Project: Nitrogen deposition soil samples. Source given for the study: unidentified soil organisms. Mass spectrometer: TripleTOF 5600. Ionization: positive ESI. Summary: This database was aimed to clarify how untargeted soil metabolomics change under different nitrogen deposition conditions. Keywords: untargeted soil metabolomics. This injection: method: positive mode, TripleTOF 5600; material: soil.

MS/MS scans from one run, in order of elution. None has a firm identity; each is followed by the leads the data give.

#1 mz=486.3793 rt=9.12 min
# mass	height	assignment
46.069	22
80.052	17
89.056	4
95.087	21	C7H11+
109.101	7	C8H13+
155.108	21	C9H15O2+
187.097	18	C9H15O4+
189.091	18	C12H13O2+
313.271	30
339.286	79
391.350	26
433.399	36
451.345	100	C27H47O5+ (H2O + NH3 lost)
451.363	55	C27H49NO4+•
Annotation: Best ion formula, uncertain: C27H52NO6+. Estimated probability 0.53.

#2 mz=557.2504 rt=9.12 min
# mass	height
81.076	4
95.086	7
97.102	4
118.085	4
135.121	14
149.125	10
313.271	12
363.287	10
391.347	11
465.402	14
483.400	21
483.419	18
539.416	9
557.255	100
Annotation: Best ion formula, uncertain: C32H38NaO7+. Another ion of the same compound would help confirm this.

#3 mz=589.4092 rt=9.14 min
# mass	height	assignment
145.032	5
177.055	19	C10H9O3+
409.348	100	C29H45O+ (C6H12O6 lost)
427.360	5	C29H47O2+ (C6H10O5 lost)
589.409	22	C35H57O7+ (precursor)
Annotation: Best ion formula, uncertain: C35H57O7+. A better scan would help confirm this. Estimated probability 0.78.
Possible structures for C35H56O7 [M+H]+ (probability): COc1cc(C=CC(=O)OCC2COC(=O)CCCCCCCCCCCCCCCCCCCCCO2)ccc1O, p=29%; not listed, p=71%
